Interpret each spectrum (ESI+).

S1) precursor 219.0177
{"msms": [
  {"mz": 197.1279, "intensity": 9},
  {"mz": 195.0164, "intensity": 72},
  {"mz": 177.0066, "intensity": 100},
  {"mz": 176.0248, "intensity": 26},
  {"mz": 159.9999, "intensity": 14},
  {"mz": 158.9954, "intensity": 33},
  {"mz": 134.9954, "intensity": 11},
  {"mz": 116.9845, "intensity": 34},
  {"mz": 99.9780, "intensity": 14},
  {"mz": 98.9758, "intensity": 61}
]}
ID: Likely metal adduct ion. (p = 0.79). RT 0.7 min.

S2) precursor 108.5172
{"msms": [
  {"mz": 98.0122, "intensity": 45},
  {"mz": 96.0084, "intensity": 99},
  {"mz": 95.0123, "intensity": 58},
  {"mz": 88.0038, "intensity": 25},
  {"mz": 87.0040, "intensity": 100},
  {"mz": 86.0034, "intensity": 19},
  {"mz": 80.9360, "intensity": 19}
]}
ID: Formula: undetermined. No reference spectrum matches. RT 9.4 min.

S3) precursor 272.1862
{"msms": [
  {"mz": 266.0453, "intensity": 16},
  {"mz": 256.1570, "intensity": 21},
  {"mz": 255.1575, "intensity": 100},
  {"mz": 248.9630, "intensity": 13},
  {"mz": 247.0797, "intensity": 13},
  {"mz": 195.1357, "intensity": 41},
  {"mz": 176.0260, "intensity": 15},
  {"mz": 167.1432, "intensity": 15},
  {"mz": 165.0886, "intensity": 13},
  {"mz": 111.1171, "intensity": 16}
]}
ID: Best ion formula, uncertain: C14H26NO4+. Much of the strong signal is not assigned to this ion. RT 6.6 min.

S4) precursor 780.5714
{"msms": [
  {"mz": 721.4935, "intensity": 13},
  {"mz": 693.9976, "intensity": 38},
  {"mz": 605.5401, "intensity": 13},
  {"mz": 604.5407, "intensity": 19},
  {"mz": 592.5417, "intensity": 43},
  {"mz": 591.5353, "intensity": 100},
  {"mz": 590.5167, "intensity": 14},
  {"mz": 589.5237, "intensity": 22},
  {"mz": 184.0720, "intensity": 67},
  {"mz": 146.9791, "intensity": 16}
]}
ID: Best ion formula, uncertain: C41H83NO10P+. A better scan would help confirm this. (p = 0.82). RT 9.8 min.
Annotated peaks: 184.0720 = C5H15NO4P+ | 591.5353 = C38H71O4+ | 592.5417 = C34H75NO4P+ | 604.5407 = C35H75NO4P+

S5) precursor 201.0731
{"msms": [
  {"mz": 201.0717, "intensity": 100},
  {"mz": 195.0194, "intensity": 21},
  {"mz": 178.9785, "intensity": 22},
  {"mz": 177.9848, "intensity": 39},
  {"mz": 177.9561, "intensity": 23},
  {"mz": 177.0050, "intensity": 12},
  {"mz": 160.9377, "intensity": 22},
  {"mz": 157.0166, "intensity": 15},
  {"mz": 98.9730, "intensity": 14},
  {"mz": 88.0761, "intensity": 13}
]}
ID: Formula: undetermined. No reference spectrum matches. RT 8.7 min.

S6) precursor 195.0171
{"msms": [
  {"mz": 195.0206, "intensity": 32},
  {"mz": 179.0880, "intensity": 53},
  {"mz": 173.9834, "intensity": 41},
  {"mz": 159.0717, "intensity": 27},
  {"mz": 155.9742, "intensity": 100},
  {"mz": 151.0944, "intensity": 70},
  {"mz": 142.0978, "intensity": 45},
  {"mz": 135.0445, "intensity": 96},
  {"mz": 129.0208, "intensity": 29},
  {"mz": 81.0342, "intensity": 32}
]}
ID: Formula: undetermined. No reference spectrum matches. RT 3.7 min.

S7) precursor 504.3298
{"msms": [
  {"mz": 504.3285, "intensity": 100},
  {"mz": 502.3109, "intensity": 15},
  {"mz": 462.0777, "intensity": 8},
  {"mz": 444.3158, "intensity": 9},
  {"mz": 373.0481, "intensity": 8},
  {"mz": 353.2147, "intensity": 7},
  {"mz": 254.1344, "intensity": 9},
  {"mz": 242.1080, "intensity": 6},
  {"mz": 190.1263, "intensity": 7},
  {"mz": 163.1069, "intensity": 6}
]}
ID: Formula: undetermined. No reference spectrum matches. RT 10.8 min.

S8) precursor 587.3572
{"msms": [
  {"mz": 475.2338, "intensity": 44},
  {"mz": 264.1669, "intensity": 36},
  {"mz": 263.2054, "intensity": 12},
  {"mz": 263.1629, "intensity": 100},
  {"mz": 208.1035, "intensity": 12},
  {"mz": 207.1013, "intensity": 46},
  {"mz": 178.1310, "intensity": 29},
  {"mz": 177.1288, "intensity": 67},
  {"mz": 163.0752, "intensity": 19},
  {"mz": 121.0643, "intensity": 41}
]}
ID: [M+H]+ of C34H50O8; a weak lead is Cc1cc(CCC(=O)OCCOCCOCCOC(=O)CCc2cc(C)c(O)c(C(C)(C)C)c2)cc(C(C)(C)C)c1O or something close to it. Class: Benzene and substituted derivatives. (p = 0.65). RT 9.7 min.
Candidates for C34H50O8 [M+H]+, with the chance of each: Cc1cc(CCC(=O)OCCOCCOCCOC(=O)CCc2cc(C)c(O)c(C(C)(C)C)c2)cc(C(C)(C)C)c1O: 0.31 | Cc1cc(CCC(=O)OCCOCCOCCOC(=O)CCc2cc(C)c(O)cc2C(C)(C)C)c(C(C)(C)C)cc1O: 0.03 | not listed: 0.66
Annotated peaks: 121.0643 = C8H9O+ | 163.0752 = C10H11O2+ | 207.1013 = C12H15O3+ | 263.1629 = C16H23O3+ | 475.2338 = C26H35O8+

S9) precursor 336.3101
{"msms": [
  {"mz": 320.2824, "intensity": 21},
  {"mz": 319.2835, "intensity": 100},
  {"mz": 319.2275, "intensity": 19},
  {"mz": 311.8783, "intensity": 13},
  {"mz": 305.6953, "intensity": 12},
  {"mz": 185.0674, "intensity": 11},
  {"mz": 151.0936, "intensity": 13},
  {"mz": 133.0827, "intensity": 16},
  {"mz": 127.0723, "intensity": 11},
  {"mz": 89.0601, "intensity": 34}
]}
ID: Mass differences fit NH3 to 319.2835. Formula: undetermined. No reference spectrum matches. RT 9.6 min.

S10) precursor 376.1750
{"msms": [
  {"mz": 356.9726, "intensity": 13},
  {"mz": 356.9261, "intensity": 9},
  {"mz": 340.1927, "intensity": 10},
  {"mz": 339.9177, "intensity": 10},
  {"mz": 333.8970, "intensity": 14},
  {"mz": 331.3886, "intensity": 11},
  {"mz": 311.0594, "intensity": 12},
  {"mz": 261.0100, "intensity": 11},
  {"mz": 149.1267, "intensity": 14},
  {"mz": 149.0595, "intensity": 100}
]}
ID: Best ion formula, uncertain: C20H26NO6+. (p = 0.71). RT 7.9 min.
Annotated peaks: 149.0595 = C9H9O2+

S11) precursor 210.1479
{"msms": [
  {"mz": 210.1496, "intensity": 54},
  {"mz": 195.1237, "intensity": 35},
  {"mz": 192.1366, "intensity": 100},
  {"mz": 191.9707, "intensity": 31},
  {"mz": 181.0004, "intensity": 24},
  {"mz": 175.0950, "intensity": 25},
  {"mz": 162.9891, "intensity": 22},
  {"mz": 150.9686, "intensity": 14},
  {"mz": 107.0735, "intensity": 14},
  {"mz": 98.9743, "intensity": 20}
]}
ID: Best ion formula, uncertain: C12H20NO2+. RT 1.9 min.

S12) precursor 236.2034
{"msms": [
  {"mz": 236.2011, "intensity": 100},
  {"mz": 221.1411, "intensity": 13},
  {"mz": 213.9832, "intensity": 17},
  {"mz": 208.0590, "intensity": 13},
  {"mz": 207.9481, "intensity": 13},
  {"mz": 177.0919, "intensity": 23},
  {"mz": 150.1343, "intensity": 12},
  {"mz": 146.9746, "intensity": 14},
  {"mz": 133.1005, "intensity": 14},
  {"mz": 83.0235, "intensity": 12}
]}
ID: Formula: undetermined. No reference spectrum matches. RT 7.4 min.

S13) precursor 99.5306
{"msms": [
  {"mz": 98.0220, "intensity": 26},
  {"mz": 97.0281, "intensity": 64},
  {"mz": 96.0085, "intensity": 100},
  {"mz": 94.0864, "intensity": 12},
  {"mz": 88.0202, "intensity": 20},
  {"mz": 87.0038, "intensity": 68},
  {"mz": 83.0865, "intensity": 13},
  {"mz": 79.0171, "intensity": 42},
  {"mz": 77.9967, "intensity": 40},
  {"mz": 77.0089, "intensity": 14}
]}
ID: Formula: undetermined. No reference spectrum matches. RT 4.5 min.

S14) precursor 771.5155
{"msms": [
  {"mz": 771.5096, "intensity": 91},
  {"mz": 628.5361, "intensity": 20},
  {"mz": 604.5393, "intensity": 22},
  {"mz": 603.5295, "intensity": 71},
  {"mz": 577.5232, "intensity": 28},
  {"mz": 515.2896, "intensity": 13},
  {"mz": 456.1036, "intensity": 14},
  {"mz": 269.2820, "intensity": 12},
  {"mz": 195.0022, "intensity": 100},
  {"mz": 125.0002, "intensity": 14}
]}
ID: C40H77NaO10P+; most likely C40H77O10P as [M+Na]+. No structure assigned. (p = 0.74). RT 10.8 min.
Annotated peaks: 195.0022 = C3H9NaO6P+ | 269.2820 = C18H37O+ | 771.5096 = C40H77NaO10P+ (precursor)

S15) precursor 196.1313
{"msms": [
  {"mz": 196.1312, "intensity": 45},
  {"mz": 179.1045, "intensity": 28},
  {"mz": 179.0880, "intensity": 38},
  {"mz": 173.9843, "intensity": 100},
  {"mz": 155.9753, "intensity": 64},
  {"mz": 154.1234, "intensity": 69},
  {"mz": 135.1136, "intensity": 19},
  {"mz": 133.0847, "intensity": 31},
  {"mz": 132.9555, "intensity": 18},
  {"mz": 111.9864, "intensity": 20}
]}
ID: Mass differences fit NH3 to 179.1045. Formula: undetermined. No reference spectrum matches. RT 4.4 min.

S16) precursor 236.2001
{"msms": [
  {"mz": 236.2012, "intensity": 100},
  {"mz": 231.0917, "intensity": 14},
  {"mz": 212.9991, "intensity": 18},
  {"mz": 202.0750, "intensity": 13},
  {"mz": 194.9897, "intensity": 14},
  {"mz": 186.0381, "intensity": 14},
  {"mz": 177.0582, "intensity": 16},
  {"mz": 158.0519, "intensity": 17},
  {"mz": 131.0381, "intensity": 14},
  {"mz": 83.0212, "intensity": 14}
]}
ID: Formula: undetermined. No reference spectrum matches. RT 7.7 min.

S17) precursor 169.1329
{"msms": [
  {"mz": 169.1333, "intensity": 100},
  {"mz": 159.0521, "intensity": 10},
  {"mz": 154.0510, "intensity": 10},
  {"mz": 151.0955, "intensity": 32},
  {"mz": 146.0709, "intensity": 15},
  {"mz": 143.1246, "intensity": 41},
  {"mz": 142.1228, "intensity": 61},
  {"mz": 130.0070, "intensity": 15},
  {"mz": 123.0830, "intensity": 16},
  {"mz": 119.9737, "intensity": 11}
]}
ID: Mass differences fit HCN to 142.1228. Formula: undetermined. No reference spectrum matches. RT 4.3 min.

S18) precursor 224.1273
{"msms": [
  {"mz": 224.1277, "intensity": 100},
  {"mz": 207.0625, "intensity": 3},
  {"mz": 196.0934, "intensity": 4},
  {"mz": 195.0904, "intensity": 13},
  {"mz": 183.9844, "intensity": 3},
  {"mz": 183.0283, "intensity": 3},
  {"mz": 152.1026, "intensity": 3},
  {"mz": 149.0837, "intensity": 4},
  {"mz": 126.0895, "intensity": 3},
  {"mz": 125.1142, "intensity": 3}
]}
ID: Formula: undetermined. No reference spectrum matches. RT 5.2 min.

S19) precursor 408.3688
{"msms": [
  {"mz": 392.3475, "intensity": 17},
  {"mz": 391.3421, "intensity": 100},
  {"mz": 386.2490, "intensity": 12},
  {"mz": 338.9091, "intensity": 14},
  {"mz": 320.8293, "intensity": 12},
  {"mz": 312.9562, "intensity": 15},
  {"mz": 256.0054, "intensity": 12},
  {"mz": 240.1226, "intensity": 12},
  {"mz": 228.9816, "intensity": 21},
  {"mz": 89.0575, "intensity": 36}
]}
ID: Best ion formula, uncertain: C22H50NO5+. The call may need more than this one scan. Much of the strong signal is not assigned to this ion. RT 10.5 min.

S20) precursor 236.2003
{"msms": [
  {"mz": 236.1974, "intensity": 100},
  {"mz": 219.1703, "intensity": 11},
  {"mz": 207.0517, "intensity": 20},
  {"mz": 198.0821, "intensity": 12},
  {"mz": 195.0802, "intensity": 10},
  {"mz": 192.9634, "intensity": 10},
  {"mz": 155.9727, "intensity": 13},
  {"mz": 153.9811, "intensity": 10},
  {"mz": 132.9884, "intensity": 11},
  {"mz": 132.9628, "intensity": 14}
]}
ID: Formula: undetermined. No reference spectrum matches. RT 5.6 min.

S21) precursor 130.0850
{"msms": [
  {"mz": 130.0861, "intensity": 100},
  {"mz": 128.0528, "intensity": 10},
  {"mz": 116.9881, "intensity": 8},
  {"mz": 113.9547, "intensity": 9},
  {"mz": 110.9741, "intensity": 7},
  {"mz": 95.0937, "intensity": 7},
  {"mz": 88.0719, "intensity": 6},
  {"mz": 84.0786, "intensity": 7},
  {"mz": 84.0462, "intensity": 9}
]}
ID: Best ion formula, uncertain: C6H12NO2+. A better scan would help confirm this. RT 5.2 min.

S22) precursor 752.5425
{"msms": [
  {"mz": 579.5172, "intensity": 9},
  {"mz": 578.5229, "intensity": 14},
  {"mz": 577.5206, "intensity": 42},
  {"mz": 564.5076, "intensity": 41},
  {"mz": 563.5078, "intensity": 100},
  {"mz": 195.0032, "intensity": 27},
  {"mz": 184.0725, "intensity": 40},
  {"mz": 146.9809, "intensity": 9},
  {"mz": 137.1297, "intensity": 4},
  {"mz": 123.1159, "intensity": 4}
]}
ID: Ion formula C39H79NO10P+; adduct and structure open. RT 11.1 min.

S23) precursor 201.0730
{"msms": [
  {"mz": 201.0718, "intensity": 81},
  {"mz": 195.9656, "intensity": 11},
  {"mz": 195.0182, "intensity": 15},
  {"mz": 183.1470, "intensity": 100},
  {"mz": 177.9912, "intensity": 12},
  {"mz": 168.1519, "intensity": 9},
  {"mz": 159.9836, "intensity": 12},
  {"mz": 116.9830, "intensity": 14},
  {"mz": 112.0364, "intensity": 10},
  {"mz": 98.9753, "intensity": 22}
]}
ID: Formula: undetermined. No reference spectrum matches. RT 5.1 min.

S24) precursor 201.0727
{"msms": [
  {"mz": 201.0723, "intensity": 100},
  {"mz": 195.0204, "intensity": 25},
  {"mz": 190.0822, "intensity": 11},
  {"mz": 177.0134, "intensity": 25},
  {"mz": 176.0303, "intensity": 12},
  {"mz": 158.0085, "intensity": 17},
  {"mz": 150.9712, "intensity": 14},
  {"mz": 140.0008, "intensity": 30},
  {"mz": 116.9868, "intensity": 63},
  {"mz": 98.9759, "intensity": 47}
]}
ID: Formula: undetermined. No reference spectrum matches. RT 4.3 min.

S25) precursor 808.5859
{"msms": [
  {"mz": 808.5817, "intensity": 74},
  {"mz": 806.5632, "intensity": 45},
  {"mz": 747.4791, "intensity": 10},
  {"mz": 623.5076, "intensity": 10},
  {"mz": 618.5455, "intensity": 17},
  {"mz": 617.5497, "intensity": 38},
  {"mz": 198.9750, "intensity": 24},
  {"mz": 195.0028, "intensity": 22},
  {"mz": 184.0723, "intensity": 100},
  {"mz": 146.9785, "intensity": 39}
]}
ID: C46H83NO8P+; most likely C46H82NO8P as [M+H]+. No structure assigned. (p = 0.74). RT 11.3 min.
Annotated peaks: 184.0723 = C5H15NO4P+ | 617.5497 = C40H73O4+ | 618.5455 = C39H72NO4+ | 808.5817 = C46H83NO8P+ (precursor)

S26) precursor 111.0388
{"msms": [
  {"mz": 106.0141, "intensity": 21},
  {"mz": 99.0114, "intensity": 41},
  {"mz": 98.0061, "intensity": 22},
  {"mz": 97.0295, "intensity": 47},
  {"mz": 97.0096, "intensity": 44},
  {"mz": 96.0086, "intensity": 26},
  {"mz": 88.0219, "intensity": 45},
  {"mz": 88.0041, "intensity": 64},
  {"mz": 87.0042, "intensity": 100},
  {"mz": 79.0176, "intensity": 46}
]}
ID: Formula: undetermined. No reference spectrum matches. RT 7.5 min.

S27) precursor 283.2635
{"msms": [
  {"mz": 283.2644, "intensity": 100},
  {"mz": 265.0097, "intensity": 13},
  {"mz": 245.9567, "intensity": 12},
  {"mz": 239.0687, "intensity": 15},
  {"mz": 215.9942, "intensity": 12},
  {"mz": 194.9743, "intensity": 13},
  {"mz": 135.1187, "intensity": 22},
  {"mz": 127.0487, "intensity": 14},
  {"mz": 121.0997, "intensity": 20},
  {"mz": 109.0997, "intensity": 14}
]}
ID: C18H35O2+; most likely C18H34O2 as [M+H]+. No structure assigned. RT 1.7 min.

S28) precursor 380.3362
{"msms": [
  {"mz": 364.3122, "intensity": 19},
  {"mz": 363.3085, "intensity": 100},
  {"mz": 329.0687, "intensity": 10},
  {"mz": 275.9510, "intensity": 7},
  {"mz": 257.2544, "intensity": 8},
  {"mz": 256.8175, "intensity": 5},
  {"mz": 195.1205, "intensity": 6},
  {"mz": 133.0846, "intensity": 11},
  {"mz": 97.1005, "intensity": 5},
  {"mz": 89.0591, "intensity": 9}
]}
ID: Mass differences fit NH3 to 363.3085. Formula: undetermined. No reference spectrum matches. RT 9.6 min.

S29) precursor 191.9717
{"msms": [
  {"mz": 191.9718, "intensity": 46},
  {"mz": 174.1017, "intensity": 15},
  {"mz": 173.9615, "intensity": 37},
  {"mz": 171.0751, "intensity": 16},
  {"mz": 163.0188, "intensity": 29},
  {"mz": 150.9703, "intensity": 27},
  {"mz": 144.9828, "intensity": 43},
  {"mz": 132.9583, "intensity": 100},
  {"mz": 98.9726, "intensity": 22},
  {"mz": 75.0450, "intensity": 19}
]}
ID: Mass differences fit H2O to 173.9615. Formula: undetermined. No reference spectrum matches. RT 1.4 min.

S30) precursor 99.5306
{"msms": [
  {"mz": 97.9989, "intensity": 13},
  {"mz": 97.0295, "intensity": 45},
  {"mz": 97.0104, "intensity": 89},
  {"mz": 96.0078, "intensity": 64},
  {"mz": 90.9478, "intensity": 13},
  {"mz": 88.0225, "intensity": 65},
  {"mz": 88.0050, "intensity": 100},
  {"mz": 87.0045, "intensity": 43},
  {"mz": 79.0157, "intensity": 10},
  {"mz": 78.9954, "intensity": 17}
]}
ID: Formula: undetermined. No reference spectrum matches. RT 8.0 min.

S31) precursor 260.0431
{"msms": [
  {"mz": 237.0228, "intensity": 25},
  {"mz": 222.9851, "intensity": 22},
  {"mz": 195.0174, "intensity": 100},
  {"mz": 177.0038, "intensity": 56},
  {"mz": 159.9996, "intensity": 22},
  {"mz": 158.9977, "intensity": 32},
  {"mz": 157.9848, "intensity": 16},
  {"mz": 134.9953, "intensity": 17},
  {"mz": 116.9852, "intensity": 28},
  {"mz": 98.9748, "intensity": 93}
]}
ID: Reads as calcium adduct ion (CaC8H14NO6+). A better scan would help confirm this. (p = 0.81). RT 3.0 min.

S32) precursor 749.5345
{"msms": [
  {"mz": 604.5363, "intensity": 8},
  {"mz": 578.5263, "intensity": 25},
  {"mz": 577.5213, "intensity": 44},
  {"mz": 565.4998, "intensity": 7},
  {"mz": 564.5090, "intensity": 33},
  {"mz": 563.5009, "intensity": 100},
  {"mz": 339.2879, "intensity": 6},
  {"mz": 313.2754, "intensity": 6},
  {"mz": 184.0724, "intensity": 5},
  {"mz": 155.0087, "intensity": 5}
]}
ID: C40H78O10P+; most likely C40H77O10P as [M+H]+. No structure assigned. Class: Glycerophospholipids. (p = 0.74). RT 10.8 min.
Annotated peaks: 313.2754 = C19H37O3+ | 339.2879 = C21H39O3+ | 563.5009 = C36H67O4+ | 565.4998 = C39H65O2+ | 577.5213 = C37H69O4+

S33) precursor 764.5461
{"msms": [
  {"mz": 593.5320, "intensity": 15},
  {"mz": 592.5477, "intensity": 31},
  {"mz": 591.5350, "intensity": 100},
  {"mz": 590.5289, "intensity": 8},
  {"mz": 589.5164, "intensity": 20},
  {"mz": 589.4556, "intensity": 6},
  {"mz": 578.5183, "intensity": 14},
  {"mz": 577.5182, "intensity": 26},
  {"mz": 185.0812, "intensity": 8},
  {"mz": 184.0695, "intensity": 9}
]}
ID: Best ion formula, uncertain: C41H80O10P+. RT 10.4 min.

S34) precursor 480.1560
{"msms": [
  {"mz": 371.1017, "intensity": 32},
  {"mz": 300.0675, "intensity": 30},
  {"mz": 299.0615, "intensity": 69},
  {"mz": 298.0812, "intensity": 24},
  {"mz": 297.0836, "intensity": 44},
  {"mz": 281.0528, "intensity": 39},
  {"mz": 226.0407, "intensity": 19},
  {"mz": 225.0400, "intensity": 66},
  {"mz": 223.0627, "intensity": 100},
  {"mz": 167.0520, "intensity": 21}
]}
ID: Formula: undetermined. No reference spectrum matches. RT 10.1 min.

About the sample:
Acquired on: maXis
Sample metadata: run type: blank
Study: CalTech murine model autism study
